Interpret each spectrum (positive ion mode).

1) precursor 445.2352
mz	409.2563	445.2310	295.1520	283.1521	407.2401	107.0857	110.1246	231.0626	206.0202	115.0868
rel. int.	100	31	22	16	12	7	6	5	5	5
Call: Ion formula probably C24H38KO5+. This ion alone may not settle the call. Much of the strong signal is not assigned to this ion. RT 327 s.

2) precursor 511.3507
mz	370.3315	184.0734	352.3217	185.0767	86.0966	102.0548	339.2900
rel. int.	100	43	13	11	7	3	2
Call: Neutral losses: C2H8NO4P to 370.3315. Candidate ion formulas, none certain: C24H52N2O7P+ (score 0.71, explains 100%). Top candidate: [M+H]+ of C24H51N2O7P. If C24H52N2O7P+: peaks explained: 370.3315 C22H44NO3+, 352.3217 C22H42NO2+, 184.0734 C5H15NO4P+, 86.0966 C5H12N+. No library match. RT 380 s.

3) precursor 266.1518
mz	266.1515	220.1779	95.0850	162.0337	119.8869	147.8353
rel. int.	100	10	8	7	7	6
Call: Ion formula probably C16H21NNaO+. This ion alone may not settle the call. RT 320 s.

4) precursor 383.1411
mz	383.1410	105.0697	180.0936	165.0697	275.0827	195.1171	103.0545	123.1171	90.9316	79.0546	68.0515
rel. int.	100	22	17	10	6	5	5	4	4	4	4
annotation	precursor	C8H9+	C14H12+•	C13H9+	C15H16O3P+	C15H15+	C8H7+	C9H15+	-	C6H7+	-
Call: Ion C22H24O4P+, likely [M+H]+ of C22H23O4P; structure open. RT 452 s.
Candidates for C22H23O4P [M+H]+, with the chance of each: bis(2,4-dimethylphenyl) phenyl phosphate, Cc1ccc(OP(=O)(Oc2ccccc2)Oc2ccc(C)cc2C)c(C)c1: 0.38; [2,6-bis(1-phenylethyl)phenyl] dihydrogen phosphate, CC(c1ccccc1)c1cccc(C(C)c2ccccc2)c1OP(=O)(O)O: 0.18; bis(2,5-dimethylphenyl) phenyl phosphate, Cc1ccc(C)c(OP(=O)(Oc2ccccc2)Oc2cc(C)ccc2C)c1: 0.07; bis(2,6-dimethylphenyl) phenyl phosphate, Cc1cccc(C)c1OP(=O)(Oc1ccccc1)Oc1c(C)cccc1C: 0.03; (2,5-dimethylphenyl) (2,6-dimethylphenyl) phenyl phosphate, Cc1ccc(C)c(OP(=O)(Oc2ccccc2)Oc2c(C)cccc2C)c1: 0.03; not listed: 0.31

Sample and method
Source given for the study: environmental samples
Mass spectrometer: Q Exactive
Preparation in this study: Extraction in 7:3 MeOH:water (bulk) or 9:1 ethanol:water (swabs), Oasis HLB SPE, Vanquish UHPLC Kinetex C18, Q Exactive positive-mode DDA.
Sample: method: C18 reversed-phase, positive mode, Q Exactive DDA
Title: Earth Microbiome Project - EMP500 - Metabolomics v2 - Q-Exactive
